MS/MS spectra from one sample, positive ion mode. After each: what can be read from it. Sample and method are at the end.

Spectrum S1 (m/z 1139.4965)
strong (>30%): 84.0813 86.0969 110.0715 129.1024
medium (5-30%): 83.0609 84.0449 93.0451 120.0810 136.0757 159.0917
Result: Fragments with one fitting formula: 159.0917 C10H11N2+, 120.0810 C8H10N+, 93.0451 C5H5N2+, 86.0969 C5H12N+, 84.0813 C5H10N+, 84.0449 C4H6NO+, 83.0609 C4H7N2+. RT 149 s.

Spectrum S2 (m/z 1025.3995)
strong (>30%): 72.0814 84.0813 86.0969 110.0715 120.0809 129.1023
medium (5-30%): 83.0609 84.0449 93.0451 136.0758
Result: Fragments with one fitting formula: 120.0809 C8H10N+, 93.0451 C5H5N2+, 86.0969 C5H12N+, 84.0813 C5H10N+, 84.0449 C4H6NO+, 83.0609 C4H7N2+, 72.0814 C4H10N+. RT 150 s.

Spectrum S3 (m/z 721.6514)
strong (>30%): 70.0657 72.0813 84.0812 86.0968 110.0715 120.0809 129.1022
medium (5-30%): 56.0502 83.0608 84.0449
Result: Fragments with one fitting formula: 120.0809 C8H10N+, 86.0968 C5H12N+, 84.0812 C5H10N+, 84.0449 C4H6NO+, 83.0608 C4H7N2+, 72.0813 C4H10N+, 70.0657 C4H8N+, 56.0502 C3H6N+. RT 151 s.

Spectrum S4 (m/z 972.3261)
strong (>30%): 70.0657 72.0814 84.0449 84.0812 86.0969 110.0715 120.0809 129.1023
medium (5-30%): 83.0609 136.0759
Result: Fragments with one fitting formula: 120.0809 C8H10N+, 86.0969 C5H12N+, 84.0812 C5H10N+, 84.0449 C4H6NO+, 83.0609 C4H7N2+, 72.0814 C4H10N+, 70.0657 C4H8N+. RT 154 s.

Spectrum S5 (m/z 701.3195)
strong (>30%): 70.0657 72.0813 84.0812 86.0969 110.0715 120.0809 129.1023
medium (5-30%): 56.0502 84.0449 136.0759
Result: Formula candidates: C39H49N4O4S2+ 0.10. Fragments with one fitting formula: 120.0809 C8H10N+, 86.0969 C5H12N+, 84.0812 C5H10N+, 84.0449 C4H6NO+, 72.0813 C4H10N+, 70.0657 C4H8N+, 56.0502 C3H6N+. RT 155 s.

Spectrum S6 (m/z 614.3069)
strong (>30%): 70.0657 [C4H8N+] 72.0814 [C4H10N+] 84.0813 [C5H10N+] 86.0969 [C5H12N+] 104.1073 [C5H14NO+] 110.0715 184.0733
medium (5-30%): 120.0810 [C8H10N+] 125.0000 614.3076 [C28H50NNaO10P+ (precursor)]
Result: Best ion formula, uncertain: C28H50NNaO10P+. This ion alone may not settle the call. RT 155 s.

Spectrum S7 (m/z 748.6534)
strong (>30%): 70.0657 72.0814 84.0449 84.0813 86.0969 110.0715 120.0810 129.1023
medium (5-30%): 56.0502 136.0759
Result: Fragments with one fitting formula: 120.0810 C8H10N+, 86.0969 C5H12N+, 84.0813 C5H10N+, 84.0449 C4H6NO+, 72.0814 C4H10N+, 70.0657 C4H8N+, 56.0502 C3H6N+. RT 156 s.

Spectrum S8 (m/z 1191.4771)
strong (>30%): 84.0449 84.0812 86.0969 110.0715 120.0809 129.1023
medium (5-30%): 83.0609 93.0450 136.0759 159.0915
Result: Fragments with one fitting formula: 159.0915 C10H11N2+, 120.0809 C8H10N+, 93.0450 C5H5N2+, 86.0969 C5H12N+, 84.0812 C5H10N+, 84.0449 C4H6NO+, 83.0609 C4H7N2+. RT 158 s.

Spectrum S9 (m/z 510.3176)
strong (>30%): 86.0968 [C5H12N+] 104.1073 [C5H14NO+] 184.0733 [C5H15NO4P+] 510.3186 [C24H49NO8P+ (precursor)]
medium (5-30%): 60.0814 [C3H10N+] 124.9999 [C2H6O4P+] 492.3105 [C24H47NO7P+ loss of H2O]
weak (<5%): 67.0548 [C5H7+] 110.0714 351.2528 [C21H35O4+]
Result: Tentatively the lipid LPC 16:1;O (C24H48NO8P, [M+H]+). RT 163 s.

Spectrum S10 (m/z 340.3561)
strong (>30%): 340.3566 [C22H46NO+ (precursor)]
medium (5-30%): 57.0706 [C4H9+] 88.0761 [C4H10NO+] 102.0916 [C5H12NO+]
weak (<5%): 55.0549 [C4H7+] 69.0705 [C5H9+] 71.0860 [C5H11+] 74.0605 [C3H8NO+] 83.0860 [C6H11+] 116.1071 [C6H14NO+]
Result: Tentatively Docosanamide, CCCCCCCCCCCCCCCCCCCCCC(N)=O or a related isomer (C22H45NO, [M+H]+). Class: Fatty Acyls. RT 218 s.
Chance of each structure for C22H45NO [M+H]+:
  Docosanamide, CCCCCCCCCCCCCCCCCCCCCC(N)=O: 64%
  none of these: 36%

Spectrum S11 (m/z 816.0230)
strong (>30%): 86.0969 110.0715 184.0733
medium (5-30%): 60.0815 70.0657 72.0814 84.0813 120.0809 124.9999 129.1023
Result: Fragments with one fitting formula: 120.0809 C8H10N+, 86.0969 C5H12N+, 84.0813 C5H10N+, 72.0814 C4H10N+, 70.0657 C4H8N+, 60.0815 C3H10N+. RT 344 s.

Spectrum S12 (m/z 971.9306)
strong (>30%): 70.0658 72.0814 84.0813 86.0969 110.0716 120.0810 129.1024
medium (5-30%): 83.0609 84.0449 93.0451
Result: Fragments with one fitting formula: 120.0810 C8H10N+, 93.0451 C5H5N2+, 86.0969 C5H12N+, 84.0813 C5H10N+, 84.0449 C4H6NO+, 83.0609 C4H7N2+, 72.0814 C4H10N+, 70.0658 C4H8N+. RT 346 s.

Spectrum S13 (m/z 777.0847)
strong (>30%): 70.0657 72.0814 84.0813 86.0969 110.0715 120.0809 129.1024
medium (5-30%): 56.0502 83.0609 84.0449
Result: Fragments with one fitting formula: 120.0809 C8H10N+, 86.0969 C5H12N+, 84.0813 C5H10N+, 84.0449 C4H6NO+, 83.0609 C4H7N2+, 72.0814 C4H10N+, 70.0657 C4H8N+, 56.0502 C3H6N+. RT 346 s.

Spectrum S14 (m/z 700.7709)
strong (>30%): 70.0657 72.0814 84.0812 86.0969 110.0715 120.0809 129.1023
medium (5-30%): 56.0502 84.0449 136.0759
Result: Fragments with one fitting formula: 120.0809 C8H10N+, 86.0969 C5H12N+, 84.0812 C5H10N+, 84.0449 C4H6NO+, 72.0814 C4H10N+, 70.0657 C4H8N+, 56.0502 C3H6N+. RT 351 s.

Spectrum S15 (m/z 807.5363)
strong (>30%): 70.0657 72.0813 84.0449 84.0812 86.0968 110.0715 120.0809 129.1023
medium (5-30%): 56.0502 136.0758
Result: Fragments with one fitting formula: 120.0809 C8H10N+, 86.0968 C5H12N+, 84.0812 C5H10N+, 84.0449 C4H6NO+, 72.0813 C4H10N+, 70.0657 C4H8N+, 56.0502 C3H6N+. RT 351 s.

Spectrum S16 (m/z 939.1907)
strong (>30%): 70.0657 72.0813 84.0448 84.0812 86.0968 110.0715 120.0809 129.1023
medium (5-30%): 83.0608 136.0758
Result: Fragments with one fitting formula: 120.0809 C8H10N+, 86.0968 C5H12N+, 84.0812 C5H10N+, 84.0448 C4H6NO+, 83.0608 C4H7N2+, 72.0813 C4H10N+, 70.0657 C4H8N+. RT 352 s.

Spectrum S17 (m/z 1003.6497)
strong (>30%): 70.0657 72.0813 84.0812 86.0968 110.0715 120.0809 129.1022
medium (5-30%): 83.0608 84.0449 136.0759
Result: Fragments with one fitting formula: 120.0809 C8H10N+, 86.0968 C5H12N+, 84.0812 C5H10N+, 84.0449 C4H6NO+, 83.0608 C4H7N2+, 72.0813 C4H10N+, 70.0657 C4H8N+. RT 352 s.

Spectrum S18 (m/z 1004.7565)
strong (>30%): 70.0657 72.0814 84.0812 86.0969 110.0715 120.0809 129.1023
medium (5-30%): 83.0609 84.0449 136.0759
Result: Fragments with one fitting formula: 120.0809 C8H10N+, 86.0969 C5H12N+, 84.0812 C5H10N+, 84.0449 C4H6NO+, 83.0609 C4H7N2+, 72.0814 C4H10N+, 70.0657 C4H8N+. RT 353 s.

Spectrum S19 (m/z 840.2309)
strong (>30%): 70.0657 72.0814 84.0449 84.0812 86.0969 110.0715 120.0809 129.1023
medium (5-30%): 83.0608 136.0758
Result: Fragments with one fitting formula: 120.0809 C8H10N+, 86.0969 C5H12N+, 84.0812 C5H10N+, 84.0449 C4H6NO+, 83.0608 C4H7N2+, 72.0814 C4H10N+, 70.0657 C4H8N+. RT 354 s.

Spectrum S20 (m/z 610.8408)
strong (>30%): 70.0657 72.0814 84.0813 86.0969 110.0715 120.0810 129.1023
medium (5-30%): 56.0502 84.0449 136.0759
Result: Fragments with one fitting formula: 120.0810 C8H10N+, 86.0969 C5H12N+, 84.0813 C5H10N+, 84.0449 C4H6NO+, 72.0814 C4H10N+, 70.0657 C4H8N+, 56.0502 C3H6N+. RT 356 s.

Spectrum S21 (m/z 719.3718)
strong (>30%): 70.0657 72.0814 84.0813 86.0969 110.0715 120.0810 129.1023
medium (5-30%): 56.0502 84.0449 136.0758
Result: Fragments with one fitting formula: 120.0810 C8H10N+, 86.0969 C5H12N+, 84.0813 C5H10N+, 84.0449 C4H6NO+, 72.0814 C4H10N+, 70.0657 C4H8N+, 56.0502 C3H6N+. RT 358 s.

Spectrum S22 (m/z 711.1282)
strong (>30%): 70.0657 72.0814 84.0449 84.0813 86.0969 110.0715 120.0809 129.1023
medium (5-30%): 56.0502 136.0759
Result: Fragments with one fitting formula: 120.0809 C8H10N+, 86.0969 C5H12N+, 84.0813 C5H10N+, 84.0449 C4H6NO+, 72.0814 C4H10N+, 70.0657 C4H8N+, 56.0502 C3H6N+. RT 358 s.

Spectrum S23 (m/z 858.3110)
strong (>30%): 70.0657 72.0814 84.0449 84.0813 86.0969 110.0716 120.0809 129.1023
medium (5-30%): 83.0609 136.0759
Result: Fragments with one fitting formula: 120.0809 C8H10N+, 86.0969 C5H12N+, 84.0813 C5H10N+, 84.0449 C4H6NO+, 83.0609 C4H7N2+, 72.0814 C4H10N+, 70.0657 C4H8N+. RT 360 s.

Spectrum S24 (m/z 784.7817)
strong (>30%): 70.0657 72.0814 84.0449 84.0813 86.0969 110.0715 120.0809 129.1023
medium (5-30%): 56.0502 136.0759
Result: Fragments with one fitting formula: 120.0809 C8H10N+, 86.0969 C5H12N+, 84.0813 C5H10N+, 84.0449 C4H6NO+, 72.0814 C4H10N+, 70.0657 C4H8N+, 56.0502 C3H6N+. RT 361 s.

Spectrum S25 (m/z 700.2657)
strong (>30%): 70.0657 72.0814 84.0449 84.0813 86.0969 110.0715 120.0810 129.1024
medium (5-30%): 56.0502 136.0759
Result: Fragments with one fitting formula: 120.0810 C8H10N+, 86.0969 C5H12N+, 84.0813 C5H10N+, 84.0449 C4H6NO+, 72.0814 C4H10N+, 70.0657 C4H8N+, 56.0502 C3H6N+. RT 361 s.

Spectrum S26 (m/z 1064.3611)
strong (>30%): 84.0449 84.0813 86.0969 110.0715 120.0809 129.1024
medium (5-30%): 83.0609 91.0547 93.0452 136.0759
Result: Fragments with one fitting formula: 120.0809 C8H10N+, 93.0452 C5H5N2+, 91.0547 C7H7+, 86.0969 C5H12N+, 84.0813 C5H10N+, 84.0449 C4H6NO+, 83.0609 C4H7N2+. RT 361 s.

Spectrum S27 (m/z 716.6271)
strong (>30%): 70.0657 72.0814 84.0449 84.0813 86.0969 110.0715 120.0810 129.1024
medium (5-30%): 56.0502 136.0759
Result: Formula candidates: C41H86N3O4S+ 0.20. Fragments with one fitting formula: 120.0810 C8H10N+, 86.0969 C5H12N+, 84.0813 C5H10N+, 84.0449 C4H6NO+, 72.0814 C4H10N+, 70.0657 C4H8N+, 56.0502 C3H6N+. RT 362 s.

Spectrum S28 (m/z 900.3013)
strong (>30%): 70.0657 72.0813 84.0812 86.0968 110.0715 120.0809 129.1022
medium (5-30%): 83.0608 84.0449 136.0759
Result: Fragments with one fitting formula: 120.0809 C8H10N+, 86.0968 C5H12N+, 84.0812 C5H10N+, 84.0449 C4H6NO+, 83.0608 C4H7N2+, 72.0813 C4H10N+, 70.0657 C4H8N+. RT 362 s.

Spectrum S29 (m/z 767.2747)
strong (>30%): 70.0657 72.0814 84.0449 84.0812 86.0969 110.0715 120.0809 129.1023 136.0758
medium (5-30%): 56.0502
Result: Fragments with one fitting formula: 120.0809 C8H10N+, 86.0969 C5H12N+, 84.0812 C5H10N+, 84.0449 C4H6NO+, 72.0814 C4H10N+, 70.0657 C4H8N+, 56.0502 C3H6N+. RT 363 s.

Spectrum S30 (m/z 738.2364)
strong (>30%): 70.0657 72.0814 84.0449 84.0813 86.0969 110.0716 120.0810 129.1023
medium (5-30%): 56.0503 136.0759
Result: Fragments with one fitting formula: 120.0810 C8H10N+, 86.0969 C5H12N+, 84.0813 C5H10N+, 84.0449 C4H6NO+, 72.0814 C4H10N+, 70.0657 C4H8N+, 56.0503 C3H6N+. RT 363 s.

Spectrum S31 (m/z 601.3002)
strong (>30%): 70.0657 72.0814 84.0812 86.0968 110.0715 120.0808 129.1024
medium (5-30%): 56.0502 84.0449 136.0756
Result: Fragments with one fitting formula: 120.0808 C8H10N+, 86.0968 C5H12N+, 84.0812 C5H10N+, 84.0449 C4H6NO+, 72.0814 C4H10N+, 70.0657 C4H8N+, 56.0502 C3H6N+. RT 363 s.

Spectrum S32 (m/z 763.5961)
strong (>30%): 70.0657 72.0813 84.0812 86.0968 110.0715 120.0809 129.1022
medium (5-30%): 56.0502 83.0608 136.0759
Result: Fragments with one fitting formula: 120.0809 C8H10N+, 86.0968 C5H12N+, 84.0812 C5H10N+, 83.0608 C4H7N2+, 72.0813 C4H10N+, 70.0657 C4H8N+, 56.0502 C3H6N+. RT 364 s.

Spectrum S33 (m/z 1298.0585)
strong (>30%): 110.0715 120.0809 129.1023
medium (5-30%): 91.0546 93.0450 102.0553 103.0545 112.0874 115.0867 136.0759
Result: Fragments with one fitting formula: 120.0809 C8H10N+, 115.0867 C5H11N2O+, 103.0545 C8H7+, 102.0553 C4H8NO2+, 93.0450 C5H5N2+, 91.0546 C7H7+. RT 364 s.

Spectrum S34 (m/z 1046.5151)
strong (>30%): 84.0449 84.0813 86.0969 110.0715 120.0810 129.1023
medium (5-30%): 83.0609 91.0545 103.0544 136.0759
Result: Fragments with one fitting formula: 120.0810 C8H10N+, 103.0544 C8H7+, 91.0545 C7H7+, 86.0969 C5H12N+, 84.0813 C5H10N+, 84.0449 C4H6NO+, 83.0609 C4H7N2+. RT 364 s.

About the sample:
Organism: Golden Syrian hamster
Instrument: Q Exactive Plus
Method: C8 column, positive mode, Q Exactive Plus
Treatment: antibiotics
Material: spleen
Health: infected with Leishmania donovani
Data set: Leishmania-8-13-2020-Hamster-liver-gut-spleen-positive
